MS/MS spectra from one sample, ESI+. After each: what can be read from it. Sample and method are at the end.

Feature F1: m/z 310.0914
m_z: 85.019; intensity: 11 / m_z: 113.019; intensity: 6 / m_z: 131.029; intensity: 5 / m_z: 131.048; intensity: 5; annotation: C9H7O+ / m_z: 134.057; intensity: 100 / m_z: 135.057; intensity: 9 / m_z: 135.099; intensity: 6 / m_z: 140.984; intensity: 4 / m_z: 141.013; intensity: 4 / m_z: 146.056; intensity: 4 / m_z: 148.071; intensity: 5 / m_z: 152.029; intensity: 12 / m_z: 176.069; intensity: 10; annotation: C10H10NO2+ / m_z: 184.071; intensity: 5 / m_z: 186.056; intensity: 5; annotation: C11H8NO2+ / m_z: 201.008; intensity: 11 / m_z: 265.161; intensity: 6 / m_z: 269.971; intensity: 7 / m_z: 274.074; intensity: 6 / m_z: 293.088; intensity: 11 / m_z: 293.206; intensity: 4 / m_z: 310.091; intensity: 24; annotation: precursor
Assignment: Ion C14H16NO7+, likely [M+H]+ of C14H15NO7; structure open. Estimated probability 0.80. Retention 67 s.

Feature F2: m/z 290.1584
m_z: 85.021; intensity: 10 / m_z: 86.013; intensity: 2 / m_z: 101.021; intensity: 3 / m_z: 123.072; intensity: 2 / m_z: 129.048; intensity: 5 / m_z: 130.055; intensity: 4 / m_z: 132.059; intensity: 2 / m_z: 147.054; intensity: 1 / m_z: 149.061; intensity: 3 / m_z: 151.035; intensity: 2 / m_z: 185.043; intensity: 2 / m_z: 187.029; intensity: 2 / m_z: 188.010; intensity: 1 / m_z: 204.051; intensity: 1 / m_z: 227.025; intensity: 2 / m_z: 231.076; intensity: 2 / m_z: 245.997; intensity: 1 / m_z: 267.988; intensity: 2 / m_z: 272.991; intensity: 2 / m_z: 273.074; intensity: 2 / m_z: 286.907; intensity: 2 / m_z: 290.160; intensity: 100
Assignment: Ion formula probably C13H24NO6+. A better scan would help confirm this. Retention 105 s.

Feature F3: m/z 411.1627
m_z: 149.064; intensity: 2 / m_z: 175.015; intensity: 3 / m_z: 201.166; intensity: 4 / m_z: 203.190; intensity: 3 / m_z: 235.129; intensity: 100; annotation: C12H20NaO3+ / m_z: 235.171; intensity: 3 / m_z: 236.133; intensity: 14 / m_z: 237.143; intensity: 5; annotation: C12H22NaO3+ / m_z: 237.184; intensity: 12 / m_z: 298.701; intensity: 2 / m_z: 310.128; intensity: 2 / m_z: 408.298; intensity: 3 / m_z: 409.216; intensity: 3 / m_z: 411.163; intensity: 70; annotation: precursor
Assignment: Ion formula probably C18H28NaO9+. Estimated probability 0.57. Retention 177 s.

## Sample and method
Organism: Homo sapiens
Acquired on: maXis
This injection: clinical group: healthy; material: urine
Title: DrugMetabolism
